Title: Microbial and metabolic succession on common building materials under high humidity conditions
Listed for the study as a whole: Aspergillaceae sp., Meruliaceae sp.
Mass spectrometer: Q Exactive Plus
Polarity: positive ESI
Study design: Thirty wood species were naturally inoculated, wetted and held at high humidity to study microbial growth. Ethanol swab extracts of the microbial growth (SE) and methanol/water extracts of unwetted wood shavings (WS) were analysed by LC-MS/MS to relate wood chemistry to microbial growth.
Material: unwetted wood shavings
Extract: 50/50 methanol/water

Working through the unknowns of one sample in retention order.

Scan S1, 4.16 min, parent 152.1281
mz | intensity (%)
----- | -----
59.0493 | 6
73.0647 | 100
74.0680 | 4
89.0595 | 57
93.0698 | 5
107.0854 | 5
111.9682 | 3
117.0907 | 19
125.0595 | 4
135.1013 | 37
[M+NH4]+ of C6H14O3; best candidate, uncertain: 2-(2-Ethoxyethoxy)ethanol, CCOCCOCCO. Estimated probability 0.54.
Annotated peaks: m/z 59.0493 C3H7O+ (C3H11NO2 lost) | m/z 73.0647 C4H9O+ (C2H9NO2 lost) | m/z 89.0595 C4H9O2+ (C2H9NO lost) | m/z 117.0907 C6H13O2+ (H2O + NH3 lost) | m/z 135.1013 C6H15O3+ (NH3 lost)
Chance of each structure for C6H14O3 [M+NH4]+: 2-(2-Ethoxyethoxy)ethanol, CCOCCOCCO: 54% | something else: 46%

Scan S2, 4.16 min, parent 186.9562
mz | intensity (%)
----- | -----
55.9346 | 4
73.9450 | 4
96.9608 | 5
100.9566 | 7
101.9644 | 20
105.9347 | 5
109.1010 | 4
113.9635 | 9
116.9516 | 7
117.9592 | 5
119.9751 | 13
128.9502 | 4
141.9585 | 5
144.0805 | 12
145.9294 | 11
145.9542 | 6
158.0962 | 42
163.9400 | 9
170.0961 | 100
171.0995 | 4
Likely inorganic or metal-containing ion. A better scan would help confirm this. Estimated probability 0.78.

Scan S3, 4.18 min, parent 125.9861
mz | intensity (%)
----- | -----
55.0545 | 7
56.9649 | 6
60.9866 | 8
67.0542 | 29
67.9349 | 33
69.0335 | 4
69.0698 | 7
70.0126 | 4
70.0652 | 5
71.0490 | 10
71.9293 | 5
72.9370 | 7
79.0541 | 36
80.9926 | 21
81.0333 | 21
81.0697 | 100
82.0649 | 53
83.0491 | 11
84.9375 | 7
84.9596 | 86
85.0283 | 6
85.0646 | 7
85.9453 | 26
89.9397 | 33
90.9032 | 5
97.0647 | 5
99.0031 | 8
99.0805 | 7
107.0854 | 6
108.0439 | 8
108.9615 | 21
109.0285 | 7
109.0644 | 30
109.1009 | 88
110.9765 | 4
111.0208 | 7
No confident match or formula.

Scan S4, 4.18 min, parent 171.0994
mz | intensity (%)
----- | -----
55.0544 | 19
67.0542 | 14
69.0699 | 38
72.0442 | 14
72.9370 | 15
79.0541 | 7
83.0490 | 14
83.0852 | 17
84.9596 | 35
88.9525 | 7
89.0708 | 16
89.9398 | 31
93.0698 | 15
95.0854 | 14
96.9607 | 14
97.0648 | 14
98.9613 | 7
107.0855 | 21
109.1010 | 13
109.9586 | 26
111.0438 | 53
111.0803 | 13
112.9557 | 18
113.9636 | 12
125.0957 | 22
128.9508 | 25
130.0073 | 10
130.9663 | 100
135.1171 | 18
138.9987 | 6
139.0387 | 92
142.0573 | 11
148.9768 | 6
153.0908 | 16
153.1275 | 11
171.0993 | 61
Ion formula probably C7H16NaO3+. This ion alone may not settle the call. Some main peaks are unassigned, so the spectrum may be mixed.

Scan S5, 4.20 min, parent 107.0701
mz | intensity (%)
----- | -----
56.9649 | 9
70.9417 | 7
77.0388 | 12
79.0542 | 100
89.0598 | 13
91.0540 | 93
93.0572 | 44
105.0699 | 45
Composition C4H11O3+; not identified further. Some main peaks are unassigned, so the spectrum may be mixed.

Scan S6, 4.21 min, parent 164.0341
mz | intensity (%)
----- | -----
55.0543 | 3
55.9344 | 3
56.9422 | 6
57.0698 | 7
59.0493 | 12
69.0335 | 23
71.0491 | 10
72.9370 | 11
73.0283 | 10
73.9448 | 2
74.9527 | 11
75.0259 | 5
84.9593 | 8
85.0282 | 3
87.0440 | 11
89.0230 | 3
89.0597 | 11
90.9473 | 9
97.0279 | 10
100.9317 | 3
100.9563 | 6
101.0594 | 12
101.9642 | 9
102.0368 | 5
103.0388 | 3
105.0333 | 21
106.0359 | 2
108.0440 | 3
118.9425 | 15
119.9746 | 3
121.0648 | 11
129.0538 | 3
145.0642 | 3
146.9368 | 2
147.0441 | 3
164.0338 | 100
Ion formula probably C8H6NO3+.

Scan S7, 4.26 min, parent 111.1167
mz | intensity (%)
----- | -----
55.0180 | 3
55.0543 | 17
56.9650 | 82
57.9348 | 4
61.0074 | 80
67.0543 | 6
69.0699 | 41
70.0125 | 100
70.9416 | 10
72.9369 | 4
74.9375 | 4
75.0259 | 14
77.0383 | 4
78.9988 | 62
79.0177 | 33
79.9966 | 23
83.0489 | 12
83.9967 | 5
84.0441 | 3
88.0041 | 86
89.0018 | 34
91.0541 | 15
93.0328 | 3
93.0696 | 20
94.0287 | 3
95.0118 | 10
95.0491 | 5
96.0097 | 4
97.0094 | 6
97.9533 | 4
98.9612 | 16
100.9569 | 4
Ion formula probably C8H15+. Possibly formed in the source. Some main peaks are unassigned, so the spectrum may be mixed.

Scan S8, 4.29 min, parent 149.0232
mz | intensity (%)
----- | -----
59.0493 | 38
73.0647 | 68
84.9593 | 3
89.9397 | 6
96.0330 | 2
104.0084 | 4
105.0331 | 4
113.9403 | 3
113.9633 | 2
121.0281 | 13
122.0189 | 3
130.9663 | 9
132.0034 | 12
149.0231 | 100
Ion formula probably C8H5O3+. Possibly formed in the source.

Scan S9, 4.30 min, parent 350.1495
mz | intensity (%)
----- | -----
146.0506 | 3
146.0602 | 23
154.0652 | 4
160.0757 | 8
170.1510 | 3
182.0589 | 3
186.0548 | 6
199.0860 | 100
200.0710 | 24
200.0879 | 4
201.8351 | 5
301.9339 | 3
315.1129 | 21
Likely formula C20H19N3O3 ([M+H]+, ion C20H20N3O3+). Estimated probability 0.90.
Annotated peaks: m/z 146.0602 C9H8NO+ | m/z 154.0652 C11H8N+ (C9H12N2O3 lost) | m/z 160.0757 C10H10NO+ (C10H10N2O2 lost) | m/z 186.0548 C11H8NO2+ (C9H12N2O lost) | m/z 199.0860 C12H11N2O+ (C8H9NO2 lost) | m/z 200.0710 C12H10NO2+ (C8H10N2O lost) | m/z 315.1129 C20H15N2O2+ (H2O + NH3 lost)

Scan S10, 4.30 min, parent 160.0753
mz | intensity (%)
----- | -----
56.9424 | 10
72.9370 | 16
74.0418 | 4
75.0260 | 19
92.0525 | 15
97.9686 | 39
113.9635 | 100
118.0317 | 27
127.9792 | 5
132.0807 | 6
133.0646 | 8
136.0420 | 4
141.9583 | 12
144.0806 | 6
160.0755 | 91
Composition C10H10NO+; not identified further. Possibly formed in the source. Some main peaks are unassigned, so the spectrum may be mixed.

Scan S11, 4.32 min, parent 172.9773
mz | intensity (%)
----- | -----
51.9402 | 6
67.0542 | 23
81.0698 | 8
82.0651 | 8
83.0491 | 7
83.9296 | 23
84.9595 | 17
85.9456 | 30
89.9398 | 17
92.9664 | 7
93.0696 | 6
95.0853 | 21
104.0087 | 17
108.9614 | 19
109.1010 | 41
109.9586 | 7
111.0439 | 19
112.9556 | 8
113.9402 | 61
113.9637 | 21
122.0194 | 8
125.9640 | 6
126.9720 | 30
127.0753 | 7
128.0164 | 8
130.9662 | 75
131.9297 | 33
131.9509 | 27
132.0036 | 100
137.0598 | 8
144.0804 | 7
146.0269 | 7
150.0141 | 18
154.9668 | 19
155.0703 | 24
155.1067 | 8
Likely iron adduct ion: FeC4H7NO3+. Estimated probability 0.96.

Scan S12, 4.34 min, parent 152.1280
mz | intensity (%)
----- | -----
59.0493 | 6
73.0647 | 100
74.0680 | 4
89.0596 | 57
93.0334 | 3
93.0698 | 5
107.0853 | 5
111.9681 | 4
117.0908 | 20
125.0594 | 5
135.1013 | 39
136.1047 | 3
[M+NH4]+ of C6H14O3; best candidate, uncertain: 2-(2-Ethoxyethoxy)ethanol, CCOCCOCCO. Estimated probability 0.54.
Annotated peaks: m/z 59.0493 C3H7O+ (C3H11NO2 lost) | m/z 73.0647 C4H9O+ (C2H9NO2 lost) | m/z 89.0596 C4H9O2+ (C2H9NO lost) | m/z 117.0908 C6H13O2+ (H2O + NH3 lost) | m/z 135.1013 C6H15O3+ (NH3 lost)
Chance of each structure for C6H14O3 [M+NH4]+: 2-(2-Ethoxyethoxy)ethanol, CCOCCOCCO: 54% | something else: 46%

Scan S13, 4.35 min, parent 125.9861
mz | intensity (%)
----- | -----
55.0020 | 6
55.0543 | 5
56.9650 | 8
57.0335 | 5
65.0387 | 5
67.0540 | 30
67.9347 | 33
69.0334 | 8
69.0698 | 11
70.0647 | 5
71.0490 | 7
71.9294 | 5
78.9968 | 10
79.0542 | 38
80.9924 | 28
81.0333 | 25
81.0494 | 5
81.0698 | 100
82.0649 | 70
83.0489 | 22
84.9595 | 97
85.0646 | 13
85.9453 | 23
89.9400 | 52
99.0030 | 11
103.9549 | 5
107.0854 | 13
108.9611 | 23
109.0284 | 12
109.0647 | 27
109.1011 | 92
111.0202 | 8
Unknown.

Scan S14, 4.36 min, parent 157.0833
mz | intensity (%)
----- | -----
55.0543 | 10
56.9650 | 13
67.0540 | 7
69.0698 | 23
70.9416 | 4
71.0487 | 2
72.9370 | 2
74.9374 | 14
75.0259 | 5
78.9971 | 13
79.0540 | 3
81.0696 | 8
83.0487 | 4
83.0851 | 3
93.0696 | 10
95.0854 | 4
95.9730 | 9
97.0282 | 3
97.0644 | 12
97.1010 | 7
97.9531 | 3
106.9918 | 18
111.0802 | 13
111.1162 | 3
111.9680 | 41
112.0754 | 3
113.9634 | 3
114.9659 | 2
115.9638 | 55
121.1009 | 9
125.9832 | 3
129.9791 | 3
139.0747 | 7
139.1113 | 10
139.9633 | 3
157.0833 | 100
Composition C6H14NaO3+; not identified further. This ion alone may not settle the call. Some main peaks are unassigned, so the spectrum may be mixed.

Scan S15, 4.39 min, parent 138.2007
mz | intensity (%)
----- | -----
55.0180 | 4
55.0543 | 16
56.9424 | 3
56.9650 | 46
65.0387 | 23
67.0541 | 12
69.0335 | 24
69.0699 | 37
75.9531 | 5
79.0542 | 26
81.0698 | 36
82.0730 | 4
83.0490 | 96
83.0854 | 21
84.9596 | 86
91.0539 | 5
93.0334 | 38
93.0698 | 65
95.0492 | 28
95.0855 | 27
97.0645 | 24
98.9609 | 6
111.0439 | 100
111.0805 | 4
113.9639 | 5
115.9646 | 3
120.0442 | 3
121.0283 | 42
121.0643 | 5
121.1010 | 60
Unassigned.

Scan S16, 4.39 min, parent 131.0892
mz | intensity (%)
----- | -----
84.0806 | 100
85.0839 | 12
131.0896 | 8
Likely formula C6H11NO2 ([M+H]+, ion C6H12NO2+). What was isolated is the M+1 isotope of that ion. Estimated probability 0.87.
